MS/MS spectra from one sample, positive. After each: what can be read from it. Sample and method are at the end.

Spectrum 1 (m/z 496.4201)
(71.085 11) = C5H11+
(85.101 22) = C6H13+
(87.044 11) = C4H7O2+
(89.059 100)
(103.039 24) = C4H7O3+
(133.086 63)
(174.205 10)
(197.825 11)
(199.228 11)
(239.990 12)
(241.215 21) = C15H29O2+
(263.128 10)
(267.808 10)
(363.986 12)
Annotation: Tentative composition C26H58NO7+. Confidence 0.62. Eluted at 1188 s.
Chance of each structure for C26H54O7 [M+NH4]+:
3,6,9,12,15,18-Hexaoxadotriacontan-1-ol, CCCCCCCCCCCCCCOCCOCCOCCOCCOCCOCCO: 23%
something else: 77%

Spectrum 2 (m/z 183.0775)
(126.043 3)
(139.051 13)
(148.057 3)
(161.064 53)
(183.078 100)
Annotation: Tentative composition C11H12NaO+. Another ion of the same compound would help confirm this. Eluted at 271 s.

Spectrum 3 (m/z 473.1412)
(79.884 5)
(217.191 5)
(259.012 10)
(277.067 17) = C12H14NaO6+
(299.058 5)
(375.069 34) = C18H15O9+ loss of C4H11NaO
(375.140 34) = C18H24NaO7+ loss of C4H2O3
(383.757 5)
(393.047 5)
(447.536 5)
(473.142 100) = C22H26NaO10+ precursor
Annotation: Likely formula C22H26O10 ([M+Na]+, ion C22H26NaO10+). Confidence 0.73. Eluted at 900 s.

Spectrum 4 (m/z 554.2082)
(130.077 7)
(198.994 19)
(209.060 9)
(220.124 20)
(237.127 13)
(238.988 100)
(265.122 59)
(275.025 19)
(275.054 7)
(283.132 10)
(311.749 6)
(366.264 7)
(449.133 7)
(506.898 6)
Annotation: Unknown. Eluted at 1260 s.

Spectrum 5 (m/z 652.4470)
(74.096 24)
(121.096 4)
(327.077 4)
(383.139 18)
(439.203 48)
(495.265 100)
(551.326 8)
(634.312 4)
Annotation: Small ions: 74.096 C4H12N+. Candidate ion formulas, none certain: C40H63NO4P+ (62% of fragment height). Eluted at 1439 s.

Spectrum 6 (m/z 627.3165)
(141.944 1)
(376.354 1)
(464.073 1)
(511.234 2)
(537.247 3) = C32H33N4O4+ loss of C4H10O2
(568.305 3)
(569.274 22) = C33H37N4O5+ loss of C3H6O
(570.280 4)
(595.292 10) = C35H39N4O5+ loss of CH4O
(596.297 5) = C35H40N4O5+•
(597.268 4) = C34H37N4O6+ loss of C2H6
(627.316 100) = C36H43N4O6+ precursor
Annotation: Tentative composition C36H43N4O6+. Likely class: Tetrapyrroles and derivatives. Confidence 0.52. Eluted at 1166 s.
Chance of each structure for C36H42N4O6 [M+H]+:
COC(C)c1c(C)c2cc3[nH]c(cc4nc(cc5nc(cc1[nH]2)C(C)=C5CCC(=O)O)C(CCC(=O)O)=C4C)c(C)c3C(C)OC: 29%
CCc1c2[nH]c(c1C)C=C1NC(C3=c4[nH]c(c(C)c4C(=O)C3C(=O)OC)=Cc3[nH]c(c(=CO)c3CC)=C2)C(CCC(=O)OC)C1C: 5%
something else: 66%

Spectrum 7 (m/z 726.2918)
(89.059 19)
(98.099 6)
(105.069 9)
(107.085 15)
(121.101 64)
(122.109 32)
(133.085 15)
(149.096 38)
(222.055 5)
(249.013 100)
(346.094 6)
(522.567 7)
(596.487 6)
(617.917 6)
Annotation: Small ions: 149.096 C10H13O+, 133.085 C6H13O3+, 121.101 C9H13+, 107.085 C8H11+, 105.069 C8H9+. Eluted at 725 s.

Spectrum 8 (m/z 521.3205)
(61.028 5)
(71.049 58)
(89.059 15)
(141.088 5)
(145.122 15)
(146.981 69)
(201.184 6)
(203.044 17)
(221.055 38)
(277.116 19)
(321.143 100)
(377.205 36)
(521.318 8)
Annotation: Small ions: 89.059 C4H9O2+, 71.049 C4H7O+. Commonly read as 89.059 (polyethylene glycol unit), though other structures fit. Eluted at 1244 s.

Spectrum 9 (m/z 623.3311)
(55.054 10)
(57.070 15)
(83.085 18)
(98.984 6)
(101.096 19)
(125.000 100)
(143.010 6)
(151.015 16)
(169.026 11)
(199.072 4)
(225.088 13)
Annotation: Small ions: 101.096 C6H13O+, 83.085 C6H11+, 57.070 C4H9+, 55.054 C4H7+. Eluted at 1175 s.

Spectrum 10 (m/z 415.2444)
(73.064 26) = C4H9O+
(89.059 23) = C4H9O2+
(115.116 6)
(117.091 100) = C6H13O2+
(119.084 15)
(183.923 4)
(199.070 5)
(349.233 4)
Annotation: Likely formula C18H39O8P ([M+H]+, ion C18H40O8P+). Confidence 0.85. Eluted at 1020 s.
Chance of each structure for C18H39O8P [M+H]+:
bis(2-butoxyethyl) 2-(4-hydroxybutoxy)ethyl phosphate, CCCCOCCOP(=O)(OCCOCCCC)OCCOCCCCO: 21%
something else: 79%

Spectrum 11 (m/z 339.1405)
(121.064 5) = C8H9O+
(137.056 3) = C6H10NaO2+
(138.999 6) = C4H4NaO4+
(151.199 2)
(155.067 4) = C6H12NaO3+
(191.104 2) = C10H16NaO2+
(196.973 2)
(202.950 2)
(203.841 2)
(225.073 27) = C9H14NaO5+
(237.197 2)
(253.068 29) = C10H14NaO6+ loss of C5H10O
(299.255 3)
(339.140 100) = C15H24NaO7+ precursor
Annotation: Tentative composition C15H24NaO7+. Confidence 0.64. Eluted at 566 s.

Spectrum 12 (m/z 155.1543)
(73.076 12) = C3H9N2+ loss of C6H10
(81.069 1) = C6H9+ loss of C3H10N2
(83.085 1) = C6H11+ loss of C3H8N2
(90.947 1)
(97.064 2)
(99.043 1)
(109.065 2)
(111.044 1)
(113.963 2)
(127.074 1)
(131.974 1)
(137.059 1)
(137.096 1)
(155.154 100) = C9H19N2+ precursor
Annotation: The ion is C9H19N2+. Likely class: Organonitrogen compounds. A better scan would help confirm this. Confidence 0.97. Eluted at 186 s.

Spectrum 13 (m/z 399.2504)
(55.054 22) = C4H7+
(57.070 69) = C4H9+
(76.061 14)
(83.085 46) = C6H11+
(92.105 13)
(98.984 66) = H4O4P+
(101.096 73) = C6H13O+
(124.999 28) = C2H6O4P+
(131.008 14)
(143.010 69) = C2H8O5P+
(199.073 100) = C6H16O5P+
(205.262 21)
(259.965 13)
(363.270 13)
Annotation: Tentatively Tri(butoxyethyl)phosphate, CCCCOCCOP(=O)(OCCOCCCC)OCCOCCCC (C18H39O7P, [M+H]+). Likely class: Organic phosphoric acids and derivatives. Confidence 0.61. Eluted at 1174 s.
Chance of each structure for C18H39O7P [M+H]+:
Tri(butoxyethyl)phosphate, CCCCOCCOP(=O)(OCCOCCCC)OCCOCCCC: 61%
tris(2-butan-2-yloxyethyl) phosphate, CCC(C)OCCOP(=O)(OCCOC(C)CC)OCCOC(C)CC: 8%
tris[2-(2-methylpropoxy)ethyl] phosphate, CC(C)COCCOP(=O)(OCCOCC(C)C)OCCOCC(C)C: 4%
something else: 27%

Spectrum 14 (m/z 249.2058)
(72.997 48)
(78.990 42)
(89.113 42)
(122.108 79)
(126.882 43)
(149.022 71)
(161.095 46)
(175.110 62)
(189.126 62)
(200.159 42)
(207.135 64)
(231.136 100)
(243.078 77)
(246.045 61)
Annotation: Tentative composition C13H29O4+. This spectrum alone may not be enough to confirm it. Eluted at 766 s.

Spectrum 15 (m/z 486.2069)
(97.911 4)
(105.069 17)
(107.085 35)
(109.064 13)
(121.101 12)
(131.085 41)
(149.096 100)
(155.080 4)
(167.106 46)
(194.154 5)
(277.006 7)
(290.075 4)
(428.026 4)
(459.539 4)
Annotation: Small ions: 167.106 C10H15O2+, 149.096 C10H13O+, 131.085 C10H11+, 121.101 C9H13+, 107.085 C8H11+, 105.069 C8H9+. Eluted at 1215 s.

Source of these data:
Source given for the study: environmental samples
MS platform: Q Exactive
Preparation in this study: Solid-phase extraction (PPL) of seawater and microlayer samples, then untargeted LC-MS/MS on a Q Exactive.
Sample metadata: setting: seaspray mesocosm; extract: solid-phase extraction (PPL); material: sea surface microlayer
Dataset: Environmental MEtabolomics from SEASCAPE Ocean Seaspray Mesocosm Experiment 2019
